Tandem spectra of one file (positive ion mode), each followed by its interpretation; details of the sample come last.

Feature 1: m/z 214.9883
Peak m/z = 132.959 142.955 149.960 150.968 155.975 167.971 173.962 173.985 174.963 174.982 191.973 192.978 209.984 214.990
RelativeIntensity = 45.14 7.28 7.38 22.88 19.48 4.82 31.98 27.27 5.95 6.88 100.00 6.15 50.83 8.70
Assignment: Likely inorganic or metal-containing ion. (p = 0.80). Eluted at 14.3 min.

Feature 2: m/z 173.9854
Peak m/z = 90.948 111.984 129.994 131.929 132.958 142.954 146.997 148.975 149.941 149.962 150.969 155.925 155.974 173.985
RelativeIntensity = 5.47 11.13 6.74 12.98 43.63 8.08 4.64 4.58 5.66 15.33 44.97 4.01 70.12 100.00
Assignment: Likely inorganic or metal-containing ion. (p = 0.80). Eluted at 14.3 min.

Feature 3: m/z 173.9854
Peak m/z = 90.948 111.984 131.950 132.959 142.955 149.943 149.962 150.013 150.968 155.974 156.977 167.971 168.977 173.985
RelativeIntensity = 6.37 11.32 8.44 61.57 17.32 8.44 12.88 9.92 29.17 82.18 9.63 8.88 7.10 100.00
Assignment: Likely inorganic or metal-containing ion. (p = 0.80). Eluted at 14.4 min.

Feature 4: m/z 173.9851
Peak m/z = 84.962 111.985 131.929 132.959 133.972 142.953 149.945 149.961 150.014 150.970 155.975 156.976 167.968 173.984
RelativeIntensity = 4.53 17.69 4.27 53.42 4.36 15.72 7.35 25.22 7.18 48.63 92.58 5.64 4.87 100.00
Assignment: Likely inorganic or metal-containing ion. (p = 0.80). Eluted at 14.4 min.

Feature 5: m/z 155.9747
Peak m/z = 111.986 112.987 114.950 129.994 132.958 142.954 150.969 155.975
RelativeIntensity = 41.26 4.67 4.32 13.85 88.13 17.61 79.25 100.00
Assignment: Likely inorganic or metal-containing ion. (p = 0.80). Eluted at 14.4 min.

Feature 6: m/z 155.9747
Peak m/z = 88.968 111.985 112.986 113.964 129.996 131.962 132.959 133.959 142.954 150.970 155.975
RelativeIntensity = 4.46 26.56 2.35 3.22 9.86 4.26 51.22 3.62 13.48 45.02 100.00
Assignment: Likely inorganic or metal-containing ion. (p = 0.80). Eluted at 14.4 min.

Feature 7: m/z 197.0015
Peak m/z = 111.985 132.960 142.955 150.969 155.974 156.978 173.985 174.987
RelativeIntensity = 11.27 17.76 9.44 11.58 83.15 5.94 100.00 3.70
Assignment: Likely inorganic or metal-containing ion. (p = 0.80). Eluted at 14.4 min.

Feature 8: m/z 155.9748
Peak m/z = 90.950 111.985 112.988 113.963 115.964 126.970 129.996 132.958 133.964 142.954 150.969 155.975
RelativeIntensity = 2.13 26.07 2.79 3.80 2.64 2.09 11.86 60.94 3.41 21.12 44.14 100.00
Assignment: Likely inorganic or metal-containing ion. (p = 0.80). Eluted at 14.4 min.

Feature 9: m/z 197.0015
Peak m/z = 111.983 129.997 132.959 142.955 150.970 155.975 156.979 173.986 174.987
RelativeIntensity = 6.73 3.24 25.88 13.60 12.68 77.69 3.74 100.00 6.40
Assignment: Likely inorganic or metal-containing ion. (p = 0.80). Eluted at 14.4 min.

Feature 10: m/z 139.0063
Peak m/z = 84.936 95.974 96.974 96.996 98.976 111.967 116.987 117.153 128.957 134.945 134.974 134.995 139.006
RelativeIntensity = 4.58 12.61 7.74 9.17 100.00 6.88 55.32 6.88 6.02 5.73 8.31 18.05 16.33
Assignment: Likely inorganic or metal-containing ion. (p = 0.80). Eluted at 14.4 min.

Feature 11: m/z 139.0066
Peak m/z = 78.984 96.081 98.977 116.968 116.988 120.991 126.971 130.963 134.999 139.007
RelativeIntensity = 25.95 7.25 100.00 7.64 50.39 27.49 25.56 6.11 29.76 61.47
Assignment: Likely inorganic or metal-containing ion. (p = 0.80). Eluted at 14.5 min.

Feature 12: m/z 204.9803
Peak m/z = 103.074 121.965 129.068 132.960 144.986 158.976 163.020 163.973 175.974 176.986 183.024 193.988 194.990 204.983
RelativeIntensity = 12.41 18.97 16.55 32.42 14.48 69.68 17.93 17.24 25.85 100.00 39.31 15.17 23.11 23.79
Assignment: Precursor loses CO to 176.986. Eluted at 14.5 min.

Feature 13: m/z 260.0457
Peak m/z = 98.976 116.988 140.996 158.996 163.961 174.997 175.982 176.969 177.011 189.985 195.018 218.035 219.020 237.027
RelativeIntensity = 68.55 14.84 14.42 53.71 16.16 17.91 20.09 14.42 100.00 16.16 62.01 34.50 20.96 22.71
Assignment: Probably not a sample metabolite as such: calcium adduct ion, CaC8H14NO6+. This scan alone may not settle the call. (p = 0.92). Eluted at 14.5 min.

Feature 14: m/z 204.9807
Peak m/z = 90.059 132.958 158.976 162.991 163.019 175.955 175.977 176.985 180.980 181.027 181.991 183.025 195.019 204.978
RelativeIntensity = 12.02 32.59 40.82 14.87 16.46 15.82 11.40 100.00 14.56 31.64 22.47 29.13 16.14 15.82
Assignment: Precursor loses CO to 176.985. Eluted at 14.6 min.

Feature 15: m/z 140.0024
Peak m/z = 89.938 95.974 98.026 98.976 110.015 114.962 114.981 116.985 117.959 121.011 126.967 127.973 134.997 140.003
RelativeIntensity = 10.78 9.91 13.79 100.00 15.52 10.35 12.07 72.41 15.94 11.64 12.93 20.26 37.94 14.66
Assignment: Likely inorganic or metal-containing ion. (p = 0.80). Eluted at 14.6 min.

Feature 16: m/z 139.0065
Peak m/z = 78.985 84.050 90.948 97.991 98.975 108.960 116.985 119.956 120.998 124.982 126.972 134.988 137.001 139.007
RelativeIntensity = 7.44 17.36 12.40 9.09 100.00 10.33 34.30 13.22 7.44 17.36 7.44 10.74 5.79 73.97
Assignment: Best ion formula, uncertain: C3H7O4S+. This scan alone may not settle the call. Eluted at 14.6 min.

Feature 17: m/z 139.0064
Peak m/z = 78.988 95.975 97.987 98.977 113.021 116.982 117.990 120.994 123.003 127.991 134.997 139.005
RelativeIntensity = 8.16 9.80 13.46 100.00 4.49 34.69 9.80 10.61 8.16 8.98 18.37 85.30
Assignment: Best ion formula, uncertain: C3H7O4S+. This scan alone may not settle the call. Some main peaks are unassigned, so the spectrum may be mixed. Eluted at 14.7 min.

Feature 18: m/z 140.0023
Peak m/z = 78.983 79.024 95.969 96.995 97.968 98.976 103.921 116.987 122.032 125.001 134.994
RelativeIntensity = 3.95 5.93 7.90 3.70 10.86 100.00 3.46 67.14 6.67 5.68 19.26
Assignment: Likely inorganic or metal-containing ion. (p = 0.80). Eluted at 14.7 min.

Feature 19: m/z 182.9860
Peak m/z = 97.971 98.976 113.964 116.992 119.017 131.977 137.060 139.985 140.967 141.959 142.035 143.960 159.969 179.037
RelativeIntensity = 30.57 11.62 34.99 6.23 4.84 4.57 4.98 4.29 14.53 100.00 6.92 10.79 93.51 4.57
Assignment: Likely inorganic or metal-containing ion. (p = 0.80). Eluted at 14.7 min.

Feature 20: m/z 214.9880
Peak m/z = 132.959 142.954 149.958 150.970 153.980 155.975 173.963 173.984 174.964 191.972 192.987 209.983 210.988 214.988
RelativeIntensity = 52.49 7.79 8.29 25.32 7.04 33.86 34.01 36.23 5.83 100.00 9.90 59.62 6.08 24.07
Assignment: Likely inorganic or metal-containing ion. (p = 0.80). Eluted at 14.8 min.

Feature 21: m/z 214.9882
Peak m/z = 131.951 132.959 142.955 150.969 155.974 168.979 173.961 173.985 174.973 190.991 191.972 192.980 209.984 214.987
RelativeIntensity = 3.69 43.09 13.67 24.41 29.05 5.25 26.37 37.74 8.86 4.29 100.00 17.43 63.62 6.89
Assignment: Likely inorganic or metal-containing ion. (p = 0.80). Eluted at 14.9 min.

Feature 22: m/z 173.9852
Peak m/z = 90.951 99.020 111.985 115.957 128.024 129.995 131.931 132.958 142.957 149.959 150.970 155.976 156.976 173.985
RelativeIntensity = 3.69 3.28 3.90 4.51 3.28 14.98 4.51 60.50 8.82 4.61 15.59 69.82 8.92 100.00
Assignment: Likely inorganic or metal-containing ion. (p = 0.80). Eluted at 14.9 min.

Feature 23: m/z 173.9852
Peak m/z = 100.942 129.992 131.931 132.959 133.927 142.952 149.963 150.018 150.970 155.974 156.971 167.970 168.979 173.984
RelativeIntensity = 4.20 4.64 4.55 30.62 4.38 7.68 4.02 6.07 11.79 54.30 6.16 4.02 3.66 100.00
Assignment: Likely inorganic or metal-containing ion. (p = 0.80). Eluted at 14.9 min.

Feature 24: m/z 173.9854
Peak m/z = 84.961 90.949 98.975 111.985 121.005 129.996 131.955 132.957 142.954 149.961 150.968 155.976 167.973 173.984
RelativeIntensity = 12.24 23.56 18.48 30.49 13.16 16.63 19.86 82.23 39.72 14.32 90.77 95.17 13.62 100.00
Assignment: Likely inorganic or metal-containing ion. (p = 0.80). Eluted at 15.0 min.

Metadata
Mass spectrometer: maXis
Preparation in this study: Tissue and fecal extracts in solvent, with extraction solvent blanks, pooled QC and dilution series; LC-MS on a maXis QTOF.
Run type: pooled QC
Data set: CalTech murine model autism study
Repository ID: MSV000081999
